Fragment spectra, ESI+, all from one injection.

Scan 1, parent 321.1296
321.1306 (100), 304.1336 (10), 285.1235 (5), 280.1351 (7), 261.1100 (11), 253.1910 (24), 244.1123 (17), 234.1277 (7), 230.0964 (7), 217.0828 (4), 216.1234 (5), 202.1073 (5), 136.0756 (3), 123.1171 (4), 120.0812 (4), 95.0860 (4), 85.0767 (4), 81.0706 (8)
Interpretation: Tentative composition C12H21N2O8+. This spectrum alone may not be enough to confirm it. Retention 530 s.

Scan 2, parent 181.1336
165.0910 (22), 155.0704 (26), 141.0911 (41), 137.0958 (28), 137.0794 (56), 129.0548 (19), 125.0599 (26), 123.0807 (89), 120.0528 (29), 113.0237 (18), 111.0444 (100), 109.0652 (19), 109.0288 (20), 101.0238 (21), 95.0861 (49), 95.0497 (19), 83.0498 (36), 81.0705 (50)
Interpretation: Tentative composition C10H17N2O+. A better scan would help confirm this. Much of the strong signal is not assigned to this ion. Retention 532 s.

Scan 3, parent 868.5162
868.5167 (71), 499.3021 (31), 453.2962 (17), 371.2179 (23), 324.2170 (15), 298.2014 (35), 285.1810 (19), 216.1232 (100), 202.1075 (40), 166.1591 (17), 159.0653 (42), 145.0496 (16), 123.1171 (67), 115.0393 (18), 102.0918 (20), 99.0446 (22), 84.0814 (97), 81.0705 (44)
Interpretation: Small ions: 166.1591 C11H20N+, 123.1171 C9H15+, 115.0393 C5H7O3+, 102.0918 C5H12NO+, 99.0446 C5H7O2+, 84.0814 C5H10N+, 81.0705 C6H9+. Often a marker: 84.0814 (lysine or pipecolate immonium); isomers are possible. Retention 533 s.

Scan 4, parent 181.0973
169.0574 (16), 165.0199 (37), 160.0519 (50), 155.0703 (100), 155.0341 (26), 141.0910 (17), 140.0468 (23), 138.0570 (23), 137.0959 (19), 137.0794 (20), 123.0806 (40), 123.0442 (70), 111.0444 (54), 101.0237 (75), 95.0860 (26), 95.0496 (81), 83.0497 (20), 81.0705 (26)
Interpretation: Tentative composition C9H13N2O2+. Retention 534 s.

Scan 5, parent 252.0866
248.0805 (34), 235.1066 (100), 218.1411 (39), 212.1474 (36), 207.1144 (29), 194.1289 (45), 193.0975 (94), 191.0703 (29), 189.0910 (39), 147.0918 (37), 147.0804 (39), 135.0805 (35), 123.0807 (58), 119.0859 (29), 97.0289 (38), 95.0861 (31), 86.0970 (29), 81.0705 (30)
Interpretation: Small ions: 147.0918 C9H11N2+, 135.0805 C9H11O+, 123.0807 C8H11O+, 119.0859 C9H11+, 97.0289 C5H5O2+, 95.0861 C7H11+, 86.0970 C5H12N+, 81.0705 C6H9+. Often a marker: 86.0970 (leucine or isoleucine immonium); isomers are possible. Retention 529 s.

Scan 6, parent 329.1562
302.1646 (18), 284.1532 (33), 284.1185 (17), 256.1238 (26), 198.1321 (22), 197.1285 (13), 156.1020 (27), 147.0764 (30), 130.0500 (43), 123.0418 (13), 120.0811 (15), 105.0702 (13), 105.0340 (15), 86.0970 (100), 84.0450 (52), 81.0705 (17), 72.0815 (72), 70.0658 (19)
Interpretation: Small ions: 147.0764 C5H11N2O3+, 120.0811 C8H10N+, 105.0702 C8H9+, 86.0970 C5H12N+, 84.0450 C4H6NO+, 81.0705 C6H9+, 72.0815 C4H10N+, 70.0658 C4H8N+. Often a marker: 86.0970 (leucine or isoleucine immonium), 84.0450 (glutamate or glutamine fragment), 70.0658 (proline immonium); isomers are possible. Retention 533 s.

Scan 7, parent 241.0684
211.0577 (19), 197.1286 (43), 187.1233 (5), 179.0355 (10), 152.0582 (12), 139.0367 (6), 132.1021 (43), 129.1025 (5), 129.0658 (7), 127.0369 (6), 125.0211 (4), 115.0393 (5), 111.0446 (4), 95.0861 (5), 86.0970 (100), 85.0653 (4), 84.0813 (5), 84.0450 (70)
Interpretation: Mass differences fit CH2O to 211.0577. Small ions: 129.0658 C5H9N2O2+, 84.0450 C4H6NO+. Often a marker: 84.0450 (glutamate or glutamine fragment); isomers are possible. Retention 529 s.

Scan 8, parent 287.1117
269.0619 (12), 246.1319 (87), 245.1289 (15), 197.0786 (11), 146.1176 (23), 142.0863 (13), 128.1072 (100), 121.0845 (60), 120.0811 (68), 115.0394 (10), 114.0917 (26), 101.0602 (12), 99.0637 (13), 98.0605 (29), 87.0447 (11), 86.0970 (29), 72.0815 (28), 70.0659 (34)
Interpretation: Small ions: 142.0863 C7H12NO2+, 128.1072 C7H14NO+, 120.0811 C8H10N+, 115.0394 C5H7O3+, 114.0917 C6H12NO+, 101.0602 C5H9O2+, 98.0605 C5H8NO+, 87.0447 C4H7O2+, 86.0970 C5H12N+, 72.0815 C4H10N+, 70.0659 C4H8N+. Often a marker: 120.0811 (phenylalanine immonium), 86.0970 (leucine or isoleucine immonium), 70.0659 (proline immonium); isomers are possible. Retention 533 s.

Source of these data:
Species named by the depositors: Streptomyces
Acquired on: Q Exactive
Extract: methanol
Project: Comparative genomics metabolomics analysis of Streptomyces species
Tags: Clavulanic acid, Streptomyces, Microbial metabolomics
